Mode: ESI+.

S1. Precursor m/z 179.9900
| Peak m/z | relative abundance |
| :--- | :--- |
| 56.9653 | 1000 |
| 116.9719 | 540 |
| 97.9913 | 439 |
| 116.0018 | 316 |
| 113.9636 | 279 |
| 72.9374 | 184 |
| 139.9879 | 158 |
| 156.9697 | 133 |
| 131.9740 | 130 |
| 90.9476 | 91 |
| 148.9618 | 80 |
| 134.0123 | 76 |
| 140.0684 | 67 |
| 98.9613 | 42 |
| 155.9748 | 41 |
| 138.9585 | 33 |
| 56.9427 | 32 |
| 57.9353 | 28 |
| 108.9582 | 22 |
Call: Reads as inorganic or metal-containing ion. Elutes at 5.6 min.

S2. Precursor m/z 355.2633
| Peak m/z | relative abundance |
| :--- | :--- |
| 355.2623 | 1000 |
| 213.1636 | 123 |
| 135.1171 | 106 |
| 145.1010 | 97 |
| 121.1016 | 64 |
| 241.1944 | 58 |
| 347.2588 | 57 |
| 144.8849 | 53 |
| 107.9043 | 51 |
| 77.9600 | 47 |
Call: Best ion formula, uncertain: C24H35O2+. Elutes at 5.6 min.
Peak formulas, by exact mass: 355.2623 C24H35O2+ precursor | 241.1944 C18H25+ | 213.1636 C16H21+ | 145.1010 C11H13+ | 135.1171 C10H15+ | 121.1016 C9H13+
Ranked candidates for C24H34O2 [M+H]+: CCCC=CCCCc1cc(O)c2c(c1)OC(C)(C)C1CC=C(C)CC21 0.11 | CCCCC=CCCc1cc(O)c2c(c1)OC(C)(C)C1CC=C(C)CC21 0.06 | none of these 0.83

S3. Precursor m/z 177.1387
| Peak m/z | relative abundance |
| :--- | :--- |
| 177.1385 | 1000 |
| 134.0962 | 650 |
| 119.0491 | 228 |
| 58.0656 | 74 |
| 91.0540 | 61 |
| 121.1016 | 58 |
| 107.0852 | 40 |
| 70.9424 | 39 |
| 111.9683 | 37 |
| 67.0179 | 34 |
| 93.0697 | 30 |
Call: Likely formula C11H16N2 ([M+H]+, ion C11H17N2+). Elutes at 5.6 min.
Peak formulas, by exact mass: 177.1385 C11H17N2+ precursor | 134.0962 C9H12N+ | 121.1016 C9H13+ | 107.0852 C8H11+ | 93.0697 C7H9+ | 91.0540 C7H7+ | 58.0656 C3H8N+
Ranked candidates for C11H16N2 [M+H]+: 1-(3-Methylphenyl)piperazine, Cc1cccc(N2CCNCC2)c1 0.20 | 1-(4-methylphenyl)piperazine, Cc1ccc(N2CCNCC2)cc1 0.05 | Ortho-Methylphenylpiperazine, Cc1ccccc1N1CCNCC1 0.03 | 1-methyl-3-phenylpiperazine, CN1CCNC(c2ccccc2)C1 0.03 | none of these 0.69

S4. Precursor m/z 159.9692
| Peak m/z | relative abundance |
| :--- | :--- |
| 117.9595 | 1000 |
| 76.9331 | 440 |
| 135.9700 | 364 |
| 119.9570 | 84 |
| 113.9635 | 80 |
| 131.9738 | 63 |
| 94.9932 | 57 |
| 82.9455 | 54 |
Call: Reads as inorganic or metal-containing ion. Elutes at 5.6 min.

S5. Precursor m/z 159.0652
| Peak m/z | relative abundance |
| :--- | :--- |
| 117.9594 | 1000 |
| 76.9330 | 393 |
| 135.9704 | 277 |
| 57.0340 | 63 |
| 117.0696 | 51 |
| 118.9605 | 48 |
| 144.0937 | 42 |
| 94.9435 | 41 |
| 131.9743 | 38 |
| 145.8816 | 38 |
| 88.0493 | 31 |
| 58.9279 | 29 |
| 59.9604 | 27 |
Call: Reads as inorganic or metal-containing ion. Elutes at 5.7 min.

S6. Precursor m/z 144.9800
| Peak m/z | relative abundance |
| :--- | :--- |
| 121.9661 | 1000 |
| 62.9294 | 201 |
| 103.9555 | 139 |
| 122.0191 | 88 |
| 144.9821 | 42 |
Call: Reads as inorganic or metal-containing ion. A better scan would help confirm this. Elutes at 5.7 min.

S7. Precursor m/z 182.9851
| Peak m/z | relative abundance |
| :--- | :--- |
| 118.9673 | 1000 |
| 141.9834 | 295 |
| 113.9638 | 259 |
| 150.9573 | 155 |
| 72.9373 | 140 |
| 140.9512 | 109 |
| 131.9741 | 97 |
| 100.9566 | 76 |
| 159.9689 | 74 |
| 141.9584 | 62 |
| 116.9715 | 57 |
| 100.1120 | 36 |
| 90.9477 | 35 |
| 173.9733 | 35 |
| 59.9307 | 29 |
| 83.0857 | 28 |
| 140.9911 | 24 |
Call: Reads as inorganic or metal-containing ion. Elutes at 5.8 min.

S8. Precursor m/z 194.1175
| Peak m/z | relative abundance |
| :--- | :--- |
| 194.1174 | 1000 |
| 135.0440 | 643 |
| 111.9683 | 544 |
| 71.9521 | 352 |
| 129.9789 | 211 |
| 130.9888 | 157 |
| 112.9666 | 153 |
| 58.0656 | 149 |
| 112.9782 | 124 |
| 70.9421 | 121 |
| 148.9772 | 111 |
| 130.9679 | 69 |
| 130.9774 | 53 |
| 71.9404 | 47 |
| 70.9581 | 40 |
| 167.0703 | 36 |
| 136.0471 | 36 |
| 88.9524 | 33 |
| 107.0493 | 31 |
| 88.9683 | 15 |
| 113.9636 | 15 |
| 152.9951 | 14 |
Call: Likely formula C11H16NO2 ([M]+, ion C11H16NO2+). Elutes at 5.8 min.

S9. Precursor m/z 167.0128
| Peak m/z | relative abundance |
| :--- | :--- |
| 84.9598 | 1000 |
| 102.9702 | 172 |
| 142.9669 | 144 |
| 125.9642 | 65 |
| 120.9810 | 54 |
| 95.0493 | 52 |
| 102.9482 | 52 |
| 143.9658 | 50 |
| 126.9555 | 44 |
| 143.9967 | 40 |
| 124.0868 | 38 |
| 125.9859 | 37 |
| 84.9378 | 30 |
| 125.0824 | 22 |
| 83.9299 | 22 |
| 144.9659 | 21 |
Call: Reads as inorganic or metal-containing ion. Elutes at 5.8 min.

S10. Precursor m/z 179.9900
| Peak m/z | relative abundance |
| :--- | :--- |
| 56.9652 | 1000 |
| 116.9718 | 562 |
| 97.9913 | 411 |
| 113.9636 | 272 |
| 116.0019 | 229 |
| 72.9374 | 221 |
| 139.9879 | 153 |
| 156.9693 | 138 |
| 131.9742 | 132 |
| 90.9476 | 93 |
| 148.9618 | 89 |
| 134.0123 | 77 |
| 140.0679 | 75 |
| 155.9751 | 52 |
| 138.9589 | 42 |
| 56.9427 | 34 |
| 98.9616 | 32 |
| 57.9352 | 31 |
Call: Reads as inorganic or metal-containing ion. Elutes at 5.8 min.

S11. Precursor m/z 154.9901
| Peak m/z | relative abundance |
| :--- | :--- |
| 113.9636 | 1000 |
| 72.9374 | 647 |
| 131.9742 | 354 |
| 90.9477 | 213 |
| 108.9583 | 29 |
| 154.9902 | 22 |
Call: Reads as inorganic or metal-containing ion. Elutes at 5.9 min.

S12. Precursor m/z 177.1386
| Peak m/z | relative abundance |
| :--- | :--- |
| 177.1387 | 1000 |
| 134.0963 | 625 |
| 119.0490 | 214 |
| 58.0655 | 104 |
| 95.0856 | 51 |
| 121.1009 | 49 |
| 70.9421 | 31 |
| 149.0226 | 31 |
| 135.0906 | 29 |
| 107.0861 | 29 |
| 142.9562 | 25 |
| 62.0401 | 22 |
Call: Likely formula C11H16N2 ([M+H]+, ion C11H17N2+). Elutes at 5.9 min.
Peak formulas, by exact mass: 177.1387 C11H17N2+ precursor | 134.0963 C9H12N+ | 121.1009 C9H13+ | 107.0861 C8H11+ | 95.0856 C7H11+ | 58.0655 C3H8N+
Ranked candidates for C11H16N2 [M+H]+: 1-(3-Methylphenyl)piperazine, Cc1cccc(N2CCNCC2)c1 0.20 | 1-(4-methylphenyl)piperazine, Cc1ccc(N2CCNCC2)cc1 0.05 | Ortho-Methylphenylpiperazine, Cc1ccccc1N1CCNCC1 0.03 | 1-methyl-3-phenylpiperazine, CN1CCNC(c2ccccc2)C1 0.03 | none of these 0.69

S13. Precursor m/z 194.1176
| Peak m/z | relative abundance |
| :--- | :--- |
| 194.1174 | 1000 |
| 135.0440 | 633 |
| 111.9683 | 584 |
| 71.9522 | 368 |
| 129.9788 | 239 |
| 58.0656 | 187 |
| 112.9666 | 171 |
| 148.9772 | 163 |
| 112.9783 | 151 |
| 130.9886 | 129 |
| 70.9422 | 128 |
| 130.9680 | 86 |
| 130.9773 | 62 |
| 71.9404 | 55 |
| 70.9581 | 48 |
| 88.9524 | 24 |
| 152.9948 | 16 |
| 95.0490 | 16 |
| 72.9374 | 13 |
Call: Likely formula C11H16NO2 ([M]+, ion C11H16NO2+). Some main peaks are unassigned, so the spectrum may be mixed. Elutes at 6.0 min.

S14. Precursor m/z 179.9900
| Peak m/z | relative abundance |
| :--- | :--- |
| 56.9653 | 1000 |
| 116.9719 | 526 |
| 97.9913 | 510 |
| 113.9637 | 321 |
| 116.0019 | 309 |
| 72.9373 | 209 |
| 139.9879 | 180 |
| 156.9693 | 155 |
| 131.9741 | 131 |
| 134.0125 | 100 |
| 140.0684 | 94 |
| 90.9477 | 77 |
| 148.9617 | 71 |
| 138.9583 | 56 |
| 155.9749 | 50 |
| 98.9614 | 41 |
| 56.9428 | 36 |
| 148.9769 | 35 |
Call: Reads as inorganic or metal-containing ion. Elutes at 6.0 min.

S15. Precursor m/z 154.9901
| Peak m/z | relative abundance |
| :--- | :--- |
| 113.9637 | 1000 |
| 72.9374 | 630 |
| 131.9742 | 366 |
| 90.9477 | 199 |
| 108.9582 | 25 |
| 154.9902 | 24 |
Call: Reads as inorganic or metal-containing ion. Elutes at 6.0 min.

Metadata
Organism or sample type: Rattus norvegicus
Mass spectrometer: Q Exactive
Extract: 50% MeOH
Material: cecum
Setting: site MI
Method: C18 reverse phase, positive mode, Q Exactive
Title: CMI - SEED - Cecum Metabolomics
